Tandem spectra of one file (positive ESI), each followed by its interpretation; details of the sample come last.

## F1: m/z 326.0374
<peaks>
326.0371	80.4 precursor
308.0595	4.7
308.0269	54.9 C11H10N5O2S2+ (H2O lost)
295.0188	6.8
294.2177	2.9
279.9929	2.8
279.0223	5.9
265.0106	3.0
261.0313	34.2 C10H7N5O2S+•
260.0234	11.6 C10H6N5O2S+ (CH6OS lost)
247.1188	100.0
246.0436	13.9 C10H8N5OS+ (CH4O2S lost)
234.0417	4.4
233.0362	41.2 C9H7N5OS+•
232.0282	6.5 C9H6N5OS+ (C2H6O2S lost)
152.0567	12.0 C5H6N5O+
149.0704	10.6 C8H9N2O+
136.0754	11.7 C8H10NO+
134.0474	14.8 C7H6N2O+•
130.0865	3.1
130.0649	4.8 C9H8N+
129.1020	14.3
127.0390	3.4
120.0807	13.4 C8H10N+
115.0752	3.5
110.0712	3.9
86.0965	24.6
84.0810	23.8
84.0444	11.7 C4H6NO+
72.0810	11.8
70.0654	14.3 C4H8N+
</peaks>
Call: Ion formula C11H12N5O3S2+; adduct and structure open. (p = 0.96). Eluted at 1.5 min.

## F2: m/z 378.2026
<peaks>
315.7635	3.6
284.2532	3.5
263.1383	16.0 C14H19N2O3+
262.1198	3.9
235.1437	46.1 C13H19N2O2+
218.8434	3.5
136.0757	100.0 C8H10NO+
129.1024	14.4 C6H13N2O+
120.0808	27.6 C8H10N+
116.0705	98.4 C5H10NO2+
110.0714	5.5 C5H8N3+
109.9501	3.5
104.0528	4.1
101.0712	5.0 C4H9N2O+
86.0965	17.8 C5H12N+
84.0811	23.4 C5H10N+
84.0444	4.5 C4H6NO+
72.0810	29.2 C4H10N+
70.9844	3.4
70.0654	59.9 C4H8N+
57.9513	3.0
</peaks>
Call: [M+H]+ of C19H27N3O5; a weak lead is Tyr-Val-Pro, CC(C)C(NC(=O)C(N)Cc1ccc(O)cc1)C(=O)N1CCCC1C(=O)O or something close to it. Class: Carboxylic acids and derivatives. (p = 0.52). Eluted at 1.5 min.
Possible structures for C19H27N3O5 [M+H]+ (probability): Val-Tyr-Pro, CC(C)C(N)C(=O)NC(Cc1ccc(O)cc1)C(=O)N1CCCC1C(=O)O: 0.27 | Tyr-Val-Pro, CC(C)C(NC(=O)C(N)Cc1ccc(O)cc1)C(=O)N1CCCC1C(=O)O: 0.20 | not listed: 0.53

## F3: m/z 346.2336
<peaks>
328.2218	3.3
233.1495	5.3 C10H21N2O4+
227.1753	14.0 C12H23N2O2+
215.1390	7.3 C10H19N2O3+
200.1844	2.6
199.1804	38.4 C11H23N2O+
120.0656	2.5
116.0706	3.7
87.0998	3.1
86.0965	100.0 C5H12N+
84.0808	2.7
72.0811	2.1
70.0653	2.5
</peaks>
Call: [M+H]+ of C16H31N3O5; a weak lead is Leu-Leu-Thr, CC(C)CC(N)C(=O)NC(CC(C)C)C(=O)NC(C(=O)O)C(C)O or something close to it. Class: Polypeptides. (p = 0.51). Eluted at 1.5 min.

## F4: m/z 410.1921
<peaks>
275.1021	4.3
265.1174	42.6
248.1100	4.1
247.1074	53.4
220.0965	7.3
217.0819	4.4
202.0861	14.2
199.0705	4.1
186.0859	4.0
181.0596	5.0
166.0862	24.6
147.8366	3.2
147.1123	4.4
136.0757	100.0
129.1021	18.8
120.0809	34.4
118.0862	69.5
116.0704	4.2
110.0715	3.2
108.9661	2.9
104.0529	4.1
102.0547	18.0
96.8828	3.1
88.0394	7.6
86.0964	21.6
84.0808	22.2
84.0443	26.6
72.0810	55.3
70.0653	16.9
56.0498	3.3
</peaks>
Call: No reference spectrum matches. Tentative formulas, best first: C19H28N3O7+ (score 0.58, explains 98%). If right, neutral C19H27N3O7, [M+H]+. Under C19H28N3O7+: peaks explained: 275.1021 C14H15N2O4+, 265.1174 C13H17N2O4+, 247.1074 C13H15N2O3+, 220.0965 C12H14NO3+, 217.0819 C8H13N2O5+, 202.0861 C12H12NO2+, 199.0705 C8H11N2O4+, 166.0862 C9H12NO2+, 147.1123 C6H15N2O2+, 136.0757 C8H10NO+, 129.1021 C6H13N2O+, 120.0809 C8H10N+, 118.0862 C5H12NO2+, 116.0704 C5H10NO2+, 102.0547 C4H8NO2+, 88.0394 C3H6NO2+, 86.0964 C5H12N+, 84.0808 C5H10N+, 84.0443 C4H6NO+, 72.0810 C4H10N+, 70.0653 C4H8N+. Eluted at 1.5 min.

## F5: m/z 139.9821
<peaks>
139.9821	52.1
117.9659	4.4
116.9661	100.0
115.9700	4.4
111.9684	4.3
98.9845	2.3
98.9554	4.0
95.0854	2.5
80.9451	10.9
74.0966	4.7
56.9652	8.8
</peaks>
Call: Likely inorganic or metal-containing ion. A better scan would help confirm this. (p = 0.78). Eluted at 1.5 min.

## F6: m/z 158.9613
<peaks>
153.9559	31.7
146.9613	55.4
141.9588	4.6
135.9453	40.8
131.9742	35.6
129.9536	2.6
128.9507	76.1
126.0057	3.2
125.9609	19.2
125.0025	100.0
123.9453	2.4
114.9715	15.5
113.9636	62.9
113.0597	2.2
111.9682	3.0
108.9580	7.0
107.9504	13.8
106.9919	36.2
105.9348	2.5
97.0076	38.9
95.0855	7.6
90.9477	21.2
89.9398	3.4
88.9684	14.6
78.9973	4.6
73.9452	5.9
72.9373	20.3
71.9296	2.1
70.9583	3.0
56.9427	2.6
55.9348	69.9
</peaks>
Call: Likely inorganic or metal-containing ion. (p = 0.80). Eluted at 1.5 min.

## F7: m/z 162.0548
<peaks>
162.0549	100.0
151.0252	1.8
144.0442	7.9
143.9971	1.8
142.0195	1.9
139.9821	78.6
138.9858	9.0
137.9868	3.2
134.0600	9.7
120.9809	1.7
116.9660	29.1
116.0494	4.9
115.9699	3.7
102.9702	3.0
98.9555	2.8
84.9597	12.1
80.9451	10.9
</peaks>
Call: Ion formula C9H8NO2+; adduct and structure open. Possibly formed in the source. Some main peaks are unassigned, so the spectrum may be mixed. Eluted at 1.5 min.

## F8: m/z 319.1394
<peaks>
319.1353	35.0
302.1140	29.9 C15H16N3O4+ (NH3 lost)
296.0342	3.9
285.0858	32.2
284.1027	14.2 C15H14N3O3+ (H2O + NH3 lost)
273.1337	10.4 C14H17N4O2+ (CH2O2 lost)
260.1021	13.0 C13H14N3O3+ (C2H5NO lost)
256.1068	4.2
252.0234	7.9
243.0766	22.2 C13H11N2O3+ (C2H8N2O lost)
239.0813	8.2 C14H11N2O2+ (CH8N2O2 lost)
215.0819	4.8 C12H11N2O2+
205.0972	17.6 C11H13N2O2+
203.0848	35.6
189.1234	20.4
189.0735	3.9
188.0704	100.0 C11H10NO2+
175.0898	43.5
170.0602	4.0
159.0914	16.3 C10H11N2+
146.0601	16.2 C9H8NO+
144.0808	4.7 C10H10N+
136.0757	4.0 C8H10NO+
130.0653	53.3 C9H8N+
129.1022	16.6 C6H13N2O+
120.0811	3.9
118.0860	13.8 C5H12NO2+
110.0711	8.6 C5H8N3+
104.0528	44.2
87.0553	15.4 C3H7N2O+
86.0965	34.0 C5H12N+
84.0809	18.2 C5H10N+
84.0444	7.4 C4H6NO+
72.0809	21.4 C4H10N+
70.0654	9.3 C4H8N+
56.0499	14.4 C3H6N+
</peaks>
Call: [M+H]+ of C15H18N4O4; probably Asn-Trp, NC(=O)CC(N)C(=O)NC(Cc1c[nH]c2ccccc12)C(=O)O or a near isomer. Class: Carboxylic acids and derivatives. (p = 0.72). Eluted at 1.5 min.
Possible structures for C15H18N4O4 [M+H]+ (probability): Asn-Trp, NC(=O)CC(N)C(=O)NC(Cc1c[nH]c2ccccc12)C(=O)O: 0.72 | not listed: 0.28

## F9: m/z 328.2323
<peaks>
328.2323	6.3 precursor
284.1778	6.7
283.1746	98.0 C12H27O7+ (C2H7N lost)
282.0280	7.6
264.0172	5.6
239.1484	4.3 C10H23O6+ (C4H11NO lost)
195.1230	4.8 C8H19O5+
177.1121	25.1 C8H17O4+
133.0859	75.8 C6H13O3+
107.0703	2.0
89.0597	100.0 C4H9O2+
87.0917	3.5
87.0440	2.4
86.0965	3.7
84.0808	2.8
</peaks>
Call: Tentatively CCOCCOCCOCCOCCOCCOCCO (C14H30O7, [M+NH4]+). Class: Organooxygen compounds. (p = 0.62). Eluted at 1.6 min.
Possible structures for C14H30O7 [M+NH4]+ (probability): CCOCCOCCOCCOCCOCCOCCO: 0.62 | not listed: 0.38

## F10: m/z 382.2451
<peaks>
382.2441	26.3 precursor
353.9846	2.2
346.2256	2.2
335.9747	2.2
269.1606	3.6
252.1536	2.1
251.1502	63.0 C12H19N4O2+
245.1857	6.3 C12H25N2O3+
224.1583	2.1
223.1553	59.0 C11H19N4O+
191.1041	23.6
178.1339	18.2 C10H16N3+
138.0660	8.6 C6H8N3O+
129.1022	9.4 C6H13N2O+
126.0912	3.6
120.0806	2.3
111.0742	2.1
110.0713	100.0 C5H8N3+
102.0548	2.0
86.0964	26.5 C5H12N+
84.0808	18.8 C5H10N+
84.0442	3.2
74.0601	2.3
72.0811	7.2 C4H10N+
70.0654	10.4 C4H8N+
60.0559	5.8
60.0447	3.0
</peaks>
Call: [M+H]+ of C18H31N5O4; a weak lead is CCC(C)C(NC(=O)C(Cc1cnc[nH]1)NC(=O)C(N)CC(C)C)C(=O)O or something close to it. Class: Polypeptides. (p = 0.52). Eluted at 1.6 min.

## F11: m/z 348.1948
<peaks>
249.1264	5.7 C10H21N2O3S+ (C5H9NO lost)
199.1440	30.9 C10H19N2O2+
172.1526	2.5
171.1491	74.8 C9H19N2O+
150.0584	13.6 C5H12NO2S+
133.0317	2.2
129.1021	2.8
120.0805	3.7
104.0528	3.5
86.0964	7.6 C5H12N+
84.0807	5.1 C5H10N+
72.0810	100.0 C4H10N+
70.0655	4.0
55.0548	2.6
</peaks>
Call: [M+H]+ of C15H29N3O4S; a weak lead is Val-Val-Met, CSCCC(NC(=O)C(NC(=O)C(N)C(C)C)C(C)C)C(=O)O or something close to it. (p = 0.55). Eluted at 1.6 min.
Possible structures for C15H29N3O4S [M+H]+ (probability): Val-Val-Met, CSCCC(NC(=O)C(NC(=O)C(N)C(C)C)C(C)C)C(=O)O: 0.55 | not listed: 0.45

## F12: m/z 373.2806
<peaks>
373.2809	27.6 precursor
269.0735	3.3
260.1958	2.7
245.1859	5.0 C12H25N2O3+
242.1862	11.4 C12H24N3O2+
225.1601	2.8
224.1760	4.6 C12H22N3O+
197.1648	9.1 C11H21N2O+
189.1230	5.2 C8H17N2O3+
185.1281	4.4 C9H17N2O2+
171.1130	2.5
157.1337	6.8 C8H17N2O+
143.1179	2.7
130.1055	3.1
129.1022	100.0 C6H13N2O+
101.1074	6.9 C5H13N2+
86.0964	26.0 C5H12N+
84.0808	72.0 C5H10N+
72.0810	12.6 C4H10N+
70.0653	4.9 C4H8N+
</peaks>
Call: [M+H]+ of C18H36N4O4; a weak lead is Leu-Lys-Leu, CC(C)CC(N)C(=O)NC(CCCCN)C(=O)NC(CC(C)C)C(=O)O or something close to it. Class: Polypeptides. (p = 0.52). Eluted at 1.6 min.

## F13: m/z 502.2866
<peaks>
482.2285	3.8
374.6672	3.4
288.1559	14.4 C12H22N3O5+
215.1390	15.6 C10H19N2O3+
188.1089	3.5
187.1440	29.9 C9H19N2O2+
187.1077	100.0 C8H15N2O3+
167.0146	3.2
164.2051	3.4
159.0932	3.2
136.0756	3.9
129.1022	12.6 C6H13N2O+
86.0966	25.8 C5H12N+
84.0809	6.8 C5H10N+
84.0444	3.2
74.0602	15.3 C3H8NO+
72.0809	7.4 C4H10N+
70.0654	54.0 C4H8N+
55.0556	2.3
</peaks>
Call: C22H40N5O8+; most likely C11H18N2O4 as [2M+NH4]+. No structure assigned. Another ion of the same compound would help confirm this. (p = 0.78). Eluted at 1.6 min.

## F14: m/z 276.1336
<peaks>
276.1339	8.1 precursor
230.1287	4.2 C13H16N3O+ (CH2O2 lost)
218.0482	3.6
217.0099	13.3
206.1006	2.8
205.0971	51.8 C11H13N2O2+ (C3H5NO lost)
189.0738	5.7
188.0705	100.0 C11H10NO2+ (C3H8N2O lost)
187.0862	4.4 C11H11N2O+ (C3H7NO2 lost)
174.0219	11.2
172.0428	4.9
159.0916	4.7 C10H11N2+
146.0598	10.9 C9H8NO+
136.0755	2.8
132.0805	6.2 C9H10N+
130.0651	5.1 C9H8N+
129.1021	3.1
99.0551	7.4 C4H7N2O+
86.0965	5.3 C5H12N+
84.0808	3.3
</peaks>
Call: [M+H]+ of C14H17N3O3; probably Alanyl-tryptophan, CC(N)C(=O)NC(Cc1c[nH]c2ccccc12)C(=O)O or a near isomer. Class: Carboxylic acids and derivatives. (p = 0.73). Eluted at 1.6 min.
Possible structures for C14H17N3O3 [M+H]+ (probability): Alanyl-tryptophan, CC(N)C(=O)NC(Cc1c[nH]c2ccccc12)C(=O)O: 0.73 | not listed: 0.27

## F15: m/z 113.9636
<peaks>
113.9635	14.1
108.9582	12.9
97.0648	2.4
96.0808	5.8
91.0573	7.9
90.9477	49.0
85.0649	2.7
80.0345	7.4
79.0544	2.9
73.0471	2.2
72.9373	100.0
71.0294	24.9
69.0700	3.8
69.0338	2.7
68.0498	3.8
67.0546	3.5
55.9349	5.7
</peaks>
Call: Probably not a sample metabolite as such: iron adduct ion, FeC2H4NO+. (p = 0.97). Eluted at 1.6 min.

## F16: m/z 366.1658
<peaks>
366.1628	5.6 precursor
321.1238	3.1
320.1600	20.2 C16H22N3O4+ (CH2O2 lost)
302.1493	16.5 C16H20N3O3+ (CH2O2 + H2O lost)
277.1180	8.2 C14H17N2O4+ (C3H7NO2 lost)
274.1537	3.2
257.1278	3.4
231.1126	7.3 C13H15N2O2+
201.1227	2.2
201.0866	58.6 C8H13N2O4+
189.0665	2.2
187.1077	2.2
174.0953	2.2
173.0920	100.0 C7H13N2O3+
166.0862	36.0 C9H12NO2+
155.0815	46.8 C7H11N2O2+
138.0544	4.0 C7H8NO2+
136.0757	3.3
129.1023	8.3 C6H13N2O+
128.0703	4.1 C6H10NO2+
120.0807	40.5 C8H10N+
110.0599	3.0
102.0549	61.5 C4H8NO2+
86.0964	31.2 C5H12N+
84.0809	27.0 C5H10N+
84.0444	13.0 C4H6NO+
74.0602	2.8
72.0810	13.3 C4H10N+
70.0654	9.6 C4H8N+
60.0559	2.0
60.0450	2.4
</peaks>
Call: [M+H]+ of C17H23N3O6; a weak lead is Glu-Ala-Phe, CC(NC(=O)C(N)CCC(=O)O)C(=O)NC(Cc1ccccc1)C(=O)O or something close to it. (p = 0.52). Eluted at 1.6 min.
Possible structures for C17H23N3O6 [M+H]+ (probability): Glu-Ala-Phe, CC(NC(=O)C(N)CCC(=O)O)C(=O)NC(Cc1ccccc1)C(=O)O: 0.42 | not listed: 0.58

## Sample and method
Source: Homo sapiens
Mass spectrometer: Q Exactive
Material: stool
Method: C18 RP UHPLC positive, Q Exactive
Treatment: stored dry (no buffer)
Title: Neurogerm Core buffer-stored samples.
Accession: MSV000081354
